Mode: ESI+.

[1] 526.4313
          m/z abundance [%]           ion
       89.060         100.0
      133.086          37.0
       57.070          32.6       C4H9+
       71.086          25.7      C5H11+
       85.101          19.5      C6H13+
      177.112           6.1
       69.070           5.4       C5H9+
       73.065           4.3      C4H9O+
      111.117           3.7
      500.659           3.5
      179.878           3.5
       83.085           3.4
       97.101           3.4
Annotation: Tentatively CCCCCCCCCCCCCOCCOCCOCCOCCOCCOCCOCCO or a related isomer (C27H56O8, [M+NH4]+). Estimated probability 0.69. Elutes at 845 s.
Structure candidates for C27H56O8 [M+NH4]+, most likely first: CCCCCCCCCCCCCOCCOCCOCCOCCOCCOCCOCCO, p=0.69 | CC(C)CCCCCCCCCCOCCOCCOCCOCCOCCOCCOCCO, p=0.04 | none of these, p=0.27

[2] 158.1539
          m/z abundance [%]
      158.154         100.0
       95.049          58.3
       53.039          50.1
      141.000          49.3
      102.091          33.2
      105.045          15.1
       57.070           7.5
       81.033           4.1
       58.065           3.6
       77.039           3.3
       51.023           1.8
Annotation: C9H20NO+; most likely C9H19NO as [M+H]+. No structure assigned. Elutes at 846 s.

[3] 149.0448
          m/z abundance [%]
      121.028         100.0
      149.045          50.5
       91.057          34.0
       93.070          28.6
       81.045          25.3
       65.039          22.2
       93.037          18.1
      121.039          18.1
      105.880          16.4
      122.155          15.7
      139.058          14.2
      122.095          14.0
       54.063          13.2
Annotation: Low-mass fragments fit 81.045 C4H5N2+. Elutes at 851 s.

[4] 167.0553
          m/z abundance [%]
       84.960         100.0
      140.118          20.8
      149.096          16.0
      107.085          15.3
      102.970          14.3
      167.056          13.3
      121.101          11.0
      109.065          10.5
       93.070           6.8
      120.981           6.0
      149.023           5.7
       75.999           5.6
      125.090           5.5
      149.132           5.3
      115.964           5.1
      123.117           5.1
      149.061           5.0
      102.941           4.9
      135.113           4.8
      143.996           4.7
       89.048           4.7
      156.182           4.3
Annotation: Unknown. Elutes at 851 s.

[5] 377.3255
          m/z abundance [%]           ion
       89.060         100.0
       57.070          36.8       C4H9+
       71.085          27.6      C5H11+
      133.086          27.0
       85.101          19.4      C6H13+
      303.189          14.5
      294.189          10.6
      107.070           6.2    C4H11O3+
      293.205           5.4
      302.186           5.0
      359.251           4.6
Annotation: Tentatively 2-[2-[2-(2-tridecoxyethoxy)ethoxy]ethoxy]ethanol, CCCCCCCCCCCCCOCCOCCOCCOCCO or a related isomer (C21H44O5, [M+H]+). Estimated probability 0.56. Elutes at 852 s.
Structure candidates for C21H44O5 [M+H]+, most likely first: 2-[2-[2-(2-tridecoxyethoxy)ethoxy]ethoxy]ethanol, CCCCCCCCCCCCCOCCOCCOCCOCCO, p=0.56 | none of these, p=0.44

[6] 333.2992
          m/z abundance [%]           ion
       89.060         100.0
       57.070          67.2       C4H9+
       71.085          54.3      C5H11+
       85.101          35.7      C6H13+
       59.049          17.9      C3H7O+
      151.096           9.3    C6H15O4+
      133.085           7.6
      303.937           6.0
       69.070           4.8       C5H9+
      156.187           4.1
      117.080           3.7
      318.704           3.6
      112.079           3.3
      188.896           3.3
      269.925           3.2
Annotation: Tentatively 2-[2-(2-tridecoxyethoxy)ethoxy]ethanol, CCCCCCCCCCCCCOCCOCCOCCO or a related isomer (C19H40O4, [M+H]+). Estimated probability 0.62. Elutes at 852 s.
Structure candidates for C19H40O4 [M+H]+, most likely first: 2-[2-(2-tridecoxyethoxy)ethoxy]ethanol, CCCCCCCCCCCCCOCCOCCOCCO, p=0.62 | 2-[2-[2-(11-methyldodecoxy)ethoxy]ethoxy]ethanol, CC(C)CCCCCCCCCCOCCOCCOCCO, p=0.04 | none of these, p=0.34

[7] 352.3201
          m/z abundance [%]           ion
       95.085         100.0      C7H11+
       81.070          93.1       C6H9+
      109.101          59.2      C8H13+
       83.085          48.2      C6H11+
       67.054          45.0       C5H7+
       69.070          36.7       C5H9+
      335.294          35.6 C22H39O2+ (NH3 lost)
      123.117          26.2      C9H15+
      121.101          26.0      C9H13+
      317.283          24.5 C22H37O+ (H2O + NH3 lost)
       97.101          22.2      C7H13+
      135.117          21.5     C10H15+
      149.132          17.5     C11H17+
       55.055          17.1       C4H7+
      167.143          17.1    C11H19O+
      307.299          17.0 C21H39O+ (CH3NO lost)
      107.085          15.2      C8H11+
       93.070          14.3       C7H9+
      137.133          13.1     C10H17+
      111.117          10.0      C8H15+
      159.117           9.7     C12H15+
       76.001           9.6
Annotation: C22H42NO2+; most likely C22H38O2 as [M+NH4]+. No structure assigned. Estimated probability 0.89. Elutes at 852 s.

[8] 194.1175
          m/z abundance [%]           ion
      194.117         100.0 C11H16NO2+ precursor
      135.044          46.3 C8H7O2+ (C3H9N lost)
       58.065          17.2      C3H8N+
Annotation: Tentatively (4-carboxyphenyl)methyl-trimethylazanium, C[N+](C)(C)Cc1ccc(C(=O)O)cc1 or a related isomer (C11H16NO2, [M]+). Estimated probability 0.52. Elutes at 855 s.
Structure candidates for C11H16NO2 [M]+, most likely first: (4-carboxyphenyl)methyl-trimethylazanium, C[N+](C)(C)Cc1ccc(C(=O)O)cc1, p=0.35 | (3-carboxyphenyl)methyl-trimethylazanium, C[N+](C)(C)Cc1cccc(C(=O)O)c1, p=0.06 | none of these, p=0.59

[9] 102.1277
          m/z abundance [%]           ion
      102.128         100.0 C6H16N+ precursor
       74.096          31.2 C4H12N+ (C2H4 lost)
       58.065          19.6 C3H8N+ (C3H8 lost)
       74.060          16.4
       72.081           6.2 C4H10N+ (C2H6 lost)
       60.081           2.2 C3H10N+ (C3H6 lost)
       56.050           1.8
       57.070           1.2
Annotation: C6H16N+; most likely C6H15N as [M+H]+. No structure assigned. Class: Organonitrogen compounds. Estimated probability 0.89. Elutes at 861 s.
Structure candidates for C6H15N [M+H]+, most likely first: Triethylamine, CCN(CC)CC, p=0.44 | none of these, p=0.56

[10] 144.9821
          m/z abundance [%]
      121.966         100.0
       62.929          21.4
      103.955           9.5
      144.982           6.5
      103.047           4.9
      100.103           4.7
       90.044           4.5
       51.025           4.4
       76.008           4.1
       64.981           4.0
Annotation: Reads as inorganic or metal-containing ion. Estimated probability 0.80. Elutes at 861 s.

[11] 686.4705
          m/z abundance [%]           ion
      120.966         100.0
      164.008          97.3 C2H8NNaO4P+
      523.471          51.4   C33H63O4+
      545.454          24.6 C33H62NaO4+
       95.085          13.9      C7H11+
      109.101          10.6      C8H13+
      401.205           9.0 C18H35NaO6P+
       71.085           8.6      C5H11+
       57.070           8.1       C4H9+
       81.070           8.0       C6H9+
      123.117           6.9      C9H15+
       69.070           6.3       C5H9+
       97.101           5.9      C7H13+
      225.221           5.8    C15H29O+
       85.101           5.5      C6H13+
      145.998           5.2 C2H6NNaO3P+
       83.085           4.8      C6H11+
      111.117           4.7      C8H15+
      419.216           3.7
      125.132           3.4
      137.132           3.3
Annotation: Composition C35H70NNaO8P+; not identified further. Estimated probability 0.97. Elutes at 863 s.

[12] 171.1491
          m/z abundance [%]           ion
      171.149         100.0 C9H19N2O+ precursor
       89.071          77.0 C3H9N2O+ (C6H10 lost)
       72.044          50.3 C3H6NO+ (C6H13N lost)
       83.085          14.5 C6H11+ (C3H8N2O lost)
       69.070           4.9       C5H9+
      125.096           3.7 C8H13O+ (CH6N2 lost)
      124.863           2.9
       55.054           2.9
      117.998           2.7
       99.989           2.6
      112.953           2.4
Annotation: C9H19N2O+; most likely C9H18N2O as [M+H]+. No structure assigned. Estimated probability 0.89. Elutes at 863 s.
Structure candidates for C9H18N2O [M+H]+, most likely first: 3-Cyclohexyl-1,1-dimethylurea, CN(C)C(=O)NC1CCCCC1, p=0.14 | none of these, p=0.86

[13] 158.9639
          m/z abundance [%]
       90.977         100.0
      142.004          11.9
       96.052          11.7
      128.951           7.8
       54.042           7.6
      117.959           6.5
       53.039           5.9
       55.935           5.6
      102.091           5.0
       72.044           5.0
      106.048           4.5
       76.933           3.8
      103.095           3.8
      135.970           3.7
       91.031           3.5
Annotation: No annotation. Elutes at 865 s.

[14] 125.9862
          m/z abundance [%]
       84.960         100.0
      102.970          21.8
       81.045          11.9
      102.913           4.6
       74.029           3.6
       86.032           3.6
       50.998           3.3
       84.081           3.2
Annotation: Reads as inorganic or metal-containing ion. Estimated probability 0.65. Elutes at 866 s.

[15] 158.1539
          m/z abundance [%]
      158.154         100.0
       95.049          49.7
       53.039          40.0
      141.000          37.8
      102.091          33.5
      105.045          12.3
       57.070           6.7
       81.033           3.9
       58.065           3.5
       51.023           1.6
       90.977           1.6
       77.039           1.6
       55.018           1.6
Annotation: C9H20NO+; most likely C9H19NO as [M+H]+. No structure assigned. Elutes at 867 s.

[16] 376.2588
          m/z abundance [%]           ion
      376.258         100.0 C21H34N3O3+ precursor
      302.185          14.3 C17H24N3O2+ (C4H10O lost)
      293.185          10.0 C16H25N2O3+ (C5H9N lost)
      292.201           5.1 C16H26N3O2+ (C5H8O lost)
      209.128           3.6 C11H17N2O2+
       57.070           3.0       C4H9+
      358.248           2.7 C21H32N3O2+ (H2O lost)
      275.175           1.2 C16H23N2O2+
Annotation: [M+H]+ of C21H33N3O3, probably CC(C)(C)C(=O)Nc1cc(NC(=O)C(C)(C)C)cc(NC(=O)C(C)(C)C)c1. Estimated probability 0.76. Elutes at 871 s.
Structure candidates for C21H33N3O3 [M+H]+, most likely first: CC(C)(C)C(=O)Nc1cc(NC(=O)C(C)(C)C)cc(NC(=O)C(C)(C)C)c1, p=0.76 | none of these, p=0.24

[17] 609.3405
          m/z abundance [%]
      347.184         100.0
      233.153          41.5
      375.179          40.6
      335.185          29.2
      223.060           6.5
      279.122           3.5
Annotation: Formula candidates: C36H49O8+ 0.17; C30H50N4O7P+ 0.12. Elutes at 875 s.

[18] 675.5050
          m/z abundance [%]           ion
      534.487         100.0  C34H64NO3+
      322.273          34.8  C20H36NO2+
      516.477          16.8  C34H62NO2+
      304.263          11.1   C20H34NO+
       81.070           4.9       C6H9+
      262.252           4.8    C18H32N+
       95.085           3.7
      280.263           3.5
       60.045           3.1
Annotation: Tentatively the lipid PE-Cer 34:2;O3 (C36H71N2O7P, [M+H]+). Estimated probability 0.57. Elutes at 875 s.

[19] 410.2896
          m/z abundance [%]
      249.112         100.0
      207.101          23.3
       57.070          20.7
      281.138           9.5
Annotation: Formula candidates: C23H40NO5+ 0.57. Under C23H40NO5+: assigned ions: 281.138 C15H21O5+, 207.101 C12H15O3+, 57.070 C4H9+. Elutes at 876 s.

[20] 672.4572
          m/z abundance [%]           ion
      120.966         100.0
      164.008          95.4 C2H8NNaO4P+
      509.456          57.9   C32H61O4+
      531.438          28.3 C32H60NaO4+
       97.101          11.2      C7H13+
       57.070          10.7       C4H9+
       95.085          10.7      C7H11+
       81.070           9.6       C6H9+
       71.086           9.2      C5H11+
       85.101           9.0      C6H13+
      123.117           8.8      C9H15+
      109.101           6.7      C8H13+
      111.117           6.7      C8H15+
       83.085           6.0      C6H11+
       69.070           5.6       C5H9+
       89.060           5.0
      387.188           4.5
      137.132           3.4
      145.998           3.1
      262.821           3.0
      211.206           3.0
      232.268           3.0
Annotation: Composition C34H68NNaO8P+; not identified further. Estimated probability 1.00. Elutes at 876 s.

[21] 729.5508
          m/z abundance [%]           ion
      588.532         100.0 C36H71NNaO3+
      362.302          71.0 C21H41NNaO2+
      686.506          33.1
      606.542          28.5 C36H73NNaO4+
      120.966          12.9
      164.008           9.4 C2H8NNaO4P+
      566.548           8.3  C36H72NO3+
      362.265           5.4
      211.124           3.2
Annotation: Probably PE-Cer 36:0;O3, C38H79N2O7P, as [M+Na]+. Estimated probability 0.85. Elutes at 876 s.

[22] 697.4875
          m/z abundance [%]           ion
      344.255         100.0 C20H35NNaO2+
      556.469          77.2 C34H63NNaO3+
      574.479          24.0 C34H65NNaO4+
      654.445          19.0 C34H66NNaO7P+ (C2H5N lost)
      164.008          13.1 C2H8NNaO4P+
      120.966          11.6
      534.486           8.6
      145.998           4.7 C2H6NNaO3P+
      322.273           3.3
Annotation: Tentatively the lipid PE-Cer 34:2;O3 (C36H71N2O7P, [M+Na]+). Another ion of the same compound would help confirm this. Estimated probability 0.53. Elutes at 876 s.

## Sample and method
Organism: Bacteroides thetaiotaomicron
Genotype: wild type
Strain: VPI-5482
Treatment: alkyne palmitic acid
Method: positive mode, data-dependent MS2
Study: Labeled B. thetaiotaomicron sphingolipids and host systems
